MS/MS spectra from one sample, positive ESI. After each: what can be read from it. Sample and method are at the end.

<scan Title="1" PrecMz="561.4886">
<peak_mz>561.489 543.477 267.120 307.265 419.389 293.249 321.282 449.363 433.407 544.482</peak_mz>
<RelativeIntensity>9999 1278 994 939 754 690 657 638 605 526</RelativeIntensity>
<label>"C36H65O4+ precursor" "" "" "C20H35O2+" "C28H51O2+ loss of C8H14O2" "C19H33O2+" "C21H37O2+" "C28H49O4+ loss of C8H16" "C29H53O2+ loss of C7H12O2" ""</label>
</scan>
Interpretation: Composition C36H65O4+; not identified further. Class: Fatty Acyls. (p = 0.99). RT = 7.3 min

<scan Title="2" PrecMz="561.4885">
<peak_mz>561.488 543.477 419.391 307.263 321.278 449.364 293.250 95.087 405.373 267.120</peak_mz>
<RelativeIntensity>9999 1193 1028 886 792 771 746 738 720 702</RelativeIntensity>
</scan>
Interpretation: Composition C36H65O4+; not identified further. RT = 7.3 min

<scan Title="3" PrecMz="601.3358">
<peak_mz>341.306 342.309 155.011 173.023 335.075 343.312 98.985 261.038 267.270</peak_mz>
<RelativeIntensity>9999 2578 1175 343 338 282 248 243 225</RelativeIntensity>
<label>"C21H41O3+" "" "C3H8O5P+" "" "" "" "" "" ""</label>
</scan>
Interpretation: Likely the lipid LPI 18:0 (C27H53O12P, [M+H]+). (p = 0.78). RT = 7.3 min

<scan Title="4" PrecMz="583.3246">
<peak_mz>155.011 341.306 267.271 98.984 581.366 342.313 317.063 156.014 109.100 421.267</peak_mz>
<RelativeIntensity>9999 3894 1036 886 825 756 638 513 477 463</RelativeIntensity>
<label>"C3H8O5P+" "C21H41O3+" "C18H35O+" "H4O4P+" "" "" "" "" "" ""</label>
</scan>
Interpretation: Likely the lipid LPI 18:0 (C27H53O12P, [M+H-H2O]+). (p = 0.77). RT = 7.4 min

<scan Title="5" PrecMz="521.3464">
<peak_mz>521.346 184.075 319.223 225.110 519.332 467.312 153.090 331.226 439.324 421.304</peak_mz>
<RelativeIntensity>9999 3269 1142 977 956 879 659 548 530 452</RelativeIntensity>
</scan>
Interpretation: Formula: undetermined. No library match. RT = 7.4 min

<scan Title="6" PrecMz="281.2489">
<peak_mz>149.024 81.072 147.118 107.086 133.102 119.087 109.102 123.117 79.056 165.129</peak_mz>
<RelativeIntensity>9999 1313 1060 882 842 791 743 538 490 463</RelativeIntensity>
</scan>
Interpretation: Tentative composition C18H33O2+. Some main peaks are unassigned, so the spectrum may be mixed. RT = 7.4 min

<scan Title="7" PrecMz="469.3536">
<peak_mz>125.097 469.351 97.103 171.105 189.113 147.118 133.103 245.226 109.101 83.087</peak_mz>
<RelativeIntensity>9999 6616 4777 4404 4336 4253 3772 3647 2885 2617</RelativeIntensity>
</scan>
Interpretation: Small ions: 147.118 C11H15+, 133.103 C10H13+, 109.101 C8H13+, 97.103 C7H13+, 83.087 C6H11+. Formula: undetermined. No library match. RT = 7.5 min

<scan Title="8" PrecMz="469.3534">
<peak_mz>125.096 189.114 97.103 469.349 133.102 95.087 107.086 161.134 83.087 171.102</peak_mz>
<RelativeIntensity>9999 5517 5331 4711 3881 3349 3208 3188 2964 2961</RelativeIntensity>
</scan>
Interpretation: Candidate ion formulas, none certain: C27H49O6+ (score 0.75, explains 88%). The first would be C27H48O6 as [M+H]+. Under C27H49O6+: fragments: 189.114 C9H17O4+, 171.102 C9H15O3+, 161.134 C12H17+, 133.102 C10H13+, 125.096 C8H13O+, 107.086 C8H11+, 97.103 C7H13+, 95.087 C7H11+, 83.087 C6H11+. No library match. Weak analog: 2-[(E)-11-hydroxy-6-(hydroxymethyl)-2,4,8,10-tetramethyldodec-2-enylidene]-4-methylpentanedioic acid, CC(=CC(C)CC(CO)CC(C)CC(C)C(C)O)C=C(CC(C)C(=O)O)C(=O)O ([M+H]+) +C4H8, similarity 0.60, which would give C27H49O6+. RT = 7.5 min

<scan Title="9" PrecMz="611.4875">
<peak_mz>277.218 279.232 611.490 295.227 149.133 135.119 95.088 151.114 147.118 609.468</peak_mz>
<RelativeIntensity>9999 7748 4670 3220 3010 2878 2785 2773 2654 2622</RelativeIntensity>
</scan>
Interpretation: Small ions: 149.133 C11H17+, 147.118 C11H15+, 135.119 C10H15+. Candidate ion formulas, none certain: C34H68NaO7+ (score 0.14, explains 81%). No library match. RT = 8.0 min

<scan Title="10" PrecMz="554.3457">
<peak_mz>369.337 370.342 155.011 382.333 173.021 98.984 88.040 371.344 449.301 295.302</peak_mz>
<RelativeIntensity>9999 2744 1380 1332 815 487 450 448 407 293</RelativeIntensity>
<label>"C23H45O3+ loss of C3H8NO6P" "" "C3H8O5P+" "C23H44NO3+ loss of C3H9O6P" "C3H10O6P+" "H4O4P+" "C3H6NO2+" "" "" ""</label>
</scan>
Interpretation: Likely the lipid LPS 20:0 (C26H52NO9P, [M+H]+). (p = 0.78). RT = 8.1 min

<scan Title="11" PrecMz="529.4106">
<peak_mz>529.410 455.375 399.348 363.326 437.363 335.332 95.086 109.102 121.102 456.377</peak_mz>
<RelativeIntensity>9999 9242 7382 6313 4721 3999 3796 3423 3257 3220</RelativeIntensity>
<label>"C30H57O7+ precursor" "C27H51O5+ loss of C3H6O2" "C24H47O4+ loss of C6H10O3" "" "C27H49O4+ loss of C3H8O3" "C23H43O+ loss of C7H14O6" "C7H11+" "C8H13+" "C9H13+" ""</label>
</scan>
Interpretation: Tentative composition C30H57O7+. (p = 0.56). RT = 8.2 min

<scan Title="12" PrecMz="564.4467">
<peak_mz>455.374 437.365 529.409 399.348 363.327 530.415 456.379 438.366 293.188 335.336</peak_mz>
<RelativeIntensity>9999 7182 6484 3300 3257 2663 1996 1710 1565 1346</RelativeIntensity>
<label>"C27H51O5+ loss of C3H11NO3" "C27H49O4+ loss of C3H13NO4" "" "C24H47O4+ loss of C6H15NO4" "" "" "" "" "" ""</label>
</scan>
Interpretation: C30H62NO8+; most likely C30H58O8 as [M+NH4]+. No structure assigned. Class: Glycerolipids. A better scan would help confirm this. (p = 0.87). RT = 8.3 min.
Candidates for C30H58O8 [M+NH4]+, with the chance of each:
- bis(2,3-dihydroxypropyl) tetracosanedioate, O=C(CCCCCCCCCCCCCCCCCCCCCCC(=O)OCC(O)CO)OCC(O)CO: 0.24
- O=C(CCCCCCCCCCCCCCCCCCCCCCC(=O)OC(CO)CO)OC(CO)CO (in silico): 0.04
- other: 0.72

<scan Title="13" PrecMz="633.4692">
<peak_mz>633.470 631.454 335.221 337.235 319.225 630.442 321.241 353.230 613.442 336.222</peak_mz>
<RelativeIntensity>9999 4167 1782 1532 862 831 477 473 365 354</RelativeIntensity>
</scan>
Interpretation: Tentative composition C36H66NaO7+. This spectrum alone may not be enough to confirm it. RT = 8.6 min

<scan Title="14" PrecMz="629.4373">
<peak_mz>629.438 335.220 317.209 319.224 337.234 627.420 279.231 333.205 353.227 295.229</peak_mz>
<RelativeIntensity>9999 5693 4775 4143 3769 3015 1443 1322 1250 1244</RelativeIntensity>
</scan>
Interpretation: Tentative composition C36H62NaO7+. A better scan would help confirm this. RT = 8.6 min

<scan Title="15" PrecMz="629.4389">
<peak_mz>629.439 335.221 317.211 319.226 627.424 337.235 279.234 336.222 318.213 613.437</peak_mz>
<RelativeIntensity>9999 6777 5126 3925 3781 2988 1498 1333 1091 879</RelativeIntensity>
<label>"C36H62NaO7+ precursor" "C18H32NaO4+" "C18H30NaO3+" "C18H32NaO3+" "" "" "C18H31O2+" "" "" ""</label>
</scan>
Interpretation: C36H62NaO7+; most likely C36H62O7 as [M+Na]+. No structure assigned. Class: Fatty Acyls. A better scan would help confirm this. (p = 0.80). RT = 8.6 min

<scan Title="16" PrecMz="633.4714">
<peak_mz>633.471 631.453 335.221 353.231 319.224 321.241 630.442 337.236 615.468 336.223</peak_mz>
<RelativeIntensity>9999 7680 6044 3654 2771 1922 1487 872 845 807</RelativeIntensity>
<label>"C36H66NaO7+ precursor" "" "C18H32NaO4+" "C18H34NaO5+" "" "C18H34NaO3+" "" "C18H34NaO4+" "C36H64NaO6+ loss of H2O" ""</label>
</scan>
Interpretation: Tentative composition C36H66NaO7+. This spectrum alone may not be enough to confirm it. (p = 0.63). RT = 8.8 min

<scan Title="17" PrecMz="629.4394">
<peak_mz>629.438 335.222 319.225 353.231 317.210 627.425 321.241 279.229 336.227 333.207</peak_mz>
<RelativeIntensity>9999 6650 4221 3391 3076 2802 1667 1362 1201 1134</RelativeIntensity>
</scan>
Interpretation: Formula: undetermined. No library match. RT = 8.8 min

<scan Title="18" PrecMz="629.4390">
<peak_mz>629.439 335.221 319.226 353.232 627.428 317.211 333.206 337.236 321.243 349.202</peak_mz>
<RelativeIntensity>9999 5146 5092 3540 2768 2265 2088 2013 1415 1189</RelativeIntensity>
<label>"C36H62NaO7+ precursor" "C18H32NaO4+" "C18H32NaO3+" "C18H34NaO5+" "" "C18H30NaO3+" "C18H30NaO4+" "C18H34NaO4+" "" ""</label>
</scan>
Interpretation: C36H62NaO7+; most likely C36H62O7 as [M+Na]+. No structure assigned. A better scan would help confirm this. (p = 0.81). RT = 8.8 min

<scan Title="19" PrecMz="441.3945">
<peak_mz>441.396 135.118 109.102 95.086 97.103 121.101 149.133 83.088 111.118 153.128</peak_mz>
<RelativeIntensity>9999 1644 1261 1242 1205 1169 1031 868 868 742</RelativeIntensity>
<label>"C27H53O4+ precursor" "C10H15+" "C8H13+" "C7H11+" "" "C9H13+" "C11H17+" "" "C8H15+" "C10H17O+"</label>
</scan>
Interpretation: Tentatively the lipid MG 24:1 (C27H52O4, [M+H]+). (p = 0.65). RT = 9.0 min

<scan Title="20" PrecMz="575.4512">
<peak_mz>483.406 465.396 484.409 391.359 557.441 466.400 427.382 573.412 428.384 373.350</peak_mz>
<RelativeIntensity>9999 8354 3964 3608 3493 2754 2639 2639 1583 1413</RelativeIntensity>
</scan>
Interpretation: C32H63O8+; most likely C32H62O8 as [M+H]+. No structure assigned. RT = 9.0 min

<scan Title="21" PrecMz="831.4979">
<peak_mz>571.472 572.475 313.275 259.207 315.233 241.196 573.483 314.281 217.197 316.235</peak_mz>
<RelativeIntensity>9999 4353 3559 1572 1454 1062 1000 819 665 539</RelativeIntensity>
<label>"" "" "C19H37O3+" "C18H27O+" "C21H31O2+" "C18H25+" "" "" "C16H25+" ""</label>
</scan>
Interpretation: Composition C43H76O13P+; not identified further. Class: Glycerophospholipids. (p = 0.97). RT = 9.1 min

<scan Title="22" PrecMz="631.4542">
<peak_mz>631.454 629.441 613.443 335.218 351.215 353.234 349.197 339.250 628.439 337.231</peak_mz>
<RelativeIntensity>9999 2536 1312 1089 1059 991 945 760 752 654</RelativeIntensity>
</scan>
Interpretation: Candidate ion formulas, none certain: C33H63N2O9+ (score 0.38, explains 87%). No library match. RT = 9.2 min

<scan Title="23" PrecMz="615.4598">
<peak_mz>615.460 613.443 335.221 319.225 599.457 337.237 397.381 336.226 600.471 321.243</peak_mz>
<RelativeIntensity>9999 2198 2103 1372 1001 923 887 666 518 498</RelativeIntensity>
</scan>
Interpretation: Tentative composition C36H64NaO6+. RT = 9.5 min

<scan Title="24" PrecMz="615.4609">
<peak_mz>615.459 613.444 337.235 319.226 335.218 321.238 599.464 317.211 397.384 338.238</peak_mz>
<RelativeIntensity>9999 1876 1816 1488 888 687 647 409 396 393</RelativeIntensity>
<label>"C36H64NaO6+ precursor" "" "C18H34NaO4+" "C18H32NaO3+" "" "" "" "C18H30NaO3+" "" ""</label>
</scan>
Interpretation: Composition C36H64NaO6+; not identified further. (p = 0.90). RT = 9.5 min

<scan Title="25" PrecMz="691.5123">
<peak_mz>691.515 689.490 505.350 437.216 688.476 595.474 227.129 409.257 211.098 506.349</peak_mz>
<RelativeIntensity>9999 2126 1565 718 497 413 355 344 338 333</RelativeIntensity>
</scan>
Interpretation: Composition C39H72NaO8+; not identified further. A better scan would help confirm this. RT = 9.5 min

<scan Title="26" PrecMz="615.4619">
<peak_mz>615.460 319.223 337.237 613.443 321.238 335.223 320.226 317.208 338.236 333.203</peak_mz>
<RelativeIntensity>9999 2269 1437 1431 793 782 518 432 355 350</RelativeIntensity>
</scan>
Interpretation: Tentative composition C36H64NaO6+. A better scan would help confirm this. RT = 9.5 min

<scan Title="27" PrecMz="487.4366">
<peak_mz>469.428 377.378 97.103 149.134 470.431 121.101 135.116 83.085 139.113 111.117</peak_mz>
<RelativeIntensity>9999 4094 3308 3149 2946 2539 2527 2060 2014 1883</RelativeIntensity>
<label>"C29H57O4+ loss of H2O" "C26H49O+ loss of C3H10O4" "C7H13+" "C11H17+" "" "" "" "C6H11+" "C9H15O+" "C8H15+"</label>
</scan>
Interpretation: Likely the lipid MG 26:0;O (C29H58O5, [M+H]+). (p = 0.80). RT = 9.7 min

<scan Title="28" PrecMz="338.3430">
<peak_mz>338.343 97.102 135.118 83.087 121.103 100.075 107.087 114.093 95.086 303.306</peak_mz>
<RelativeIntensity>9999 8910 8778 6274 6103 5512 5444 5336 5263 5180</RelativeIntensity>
<label>"C22H44NO+ precursor" "C7H13+" "C10H15+" "C6H11+" "C9H13+" "" "C8H11+" "" "C7H11+" "C22H39+ loss of H2O + NH3"</label>
</scan>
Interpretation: C22H44NO+; most likely C22H43NO as [M+H]+. No structure assigned. Class: Fatty Acyls. (p = 0.96). RT = 9.7 min

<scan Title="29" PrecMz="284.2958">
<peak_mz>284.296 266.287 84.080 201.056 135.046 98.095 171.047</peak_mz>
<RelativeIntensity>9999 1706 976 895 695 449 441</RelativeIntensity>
<label>"C18H38NO+ precursor" "C18H36N+ loss of H2O" "C5H10N+" "" "" "" ""</label>
</scan>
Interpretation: Tentative composition C18H38NO+. (p = 0.87). RT = 9.7 min

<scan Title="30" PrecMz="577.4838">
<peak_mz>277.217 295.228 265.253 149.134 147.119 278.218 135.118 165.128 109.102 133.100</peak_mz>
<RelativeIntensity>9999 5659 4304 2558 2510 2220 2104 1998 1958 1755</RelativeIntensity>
<label>"C18H29O2+" "C18H31O3+" "C18H33O+" "C11H17+" "" "" "C10H15+" "C11H17O+" "C8H13+" ""</label>
</scan>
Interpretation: Tentative composition C36H65O5+. (p = 0.63). RT = 9.8 min

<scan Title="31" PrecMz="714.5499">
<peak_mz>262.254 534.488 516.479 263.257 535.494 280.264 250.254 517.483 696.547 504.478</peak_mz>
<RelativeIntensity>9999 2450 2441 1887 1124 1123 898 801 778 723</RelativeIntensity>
<label>"C18H32N+" "" "" "" "" "C18H34NO+" "C17H32N+" "" "C40H74NO8+ loss of H2O" "C33H62NO2+"</label>
</scan>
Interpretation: Tentatively the lipid HexCer 34:2;O3 (C40H75NO9, [M+H]+). (p = 0.53). RT = 9.9 min

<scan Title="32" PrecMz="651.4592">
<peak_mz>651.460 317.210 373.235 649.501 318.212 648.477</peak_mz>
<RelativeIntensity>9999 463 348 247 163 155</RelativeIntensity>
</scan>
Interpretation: Tentative composition C39H64NaO6+. A better scan would help confirm this. RT = 10.2 min

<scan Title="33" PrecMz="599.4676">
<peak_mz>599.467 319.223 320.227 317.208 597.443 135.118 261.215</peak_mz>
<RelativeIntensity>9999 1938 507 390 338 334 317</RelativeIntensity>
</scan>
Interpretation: Tentative composition C36H64NaO5+. A better scan would help confirm this. RT = 10.2 min

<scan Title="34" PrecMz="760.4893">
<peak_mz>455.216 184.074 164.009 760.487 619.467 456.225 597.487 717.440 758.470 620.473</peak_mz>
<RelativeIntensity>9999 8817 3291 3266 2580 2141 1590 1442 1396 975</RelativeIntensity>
<label>"" "" "C2H8NNaO4P+" "C41H72NNaO8P+ precursor" "" "" "" "C38H65NNaO8P+•" "" ""</label>
</scan>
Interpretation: Tentative composition C41H72NNaO8P+. (p = 0.80). RT = 10.2 min

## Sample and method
Source given for the study: food metagenome
Mass spectrometer: maXis
Study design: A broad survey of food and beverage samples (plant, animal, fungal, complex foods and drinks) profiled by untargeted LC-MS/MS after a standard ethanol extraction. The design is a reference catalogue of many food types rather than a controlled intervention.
Material: Chia_seeds
Method: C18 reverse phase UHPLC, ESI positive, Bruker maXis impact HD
Extract: ethanol-water (19:1)
Setting: solid material, frozen
Food category: food_source_plant
Study: GFOP - Food - Beverage - Data set 1
Tags: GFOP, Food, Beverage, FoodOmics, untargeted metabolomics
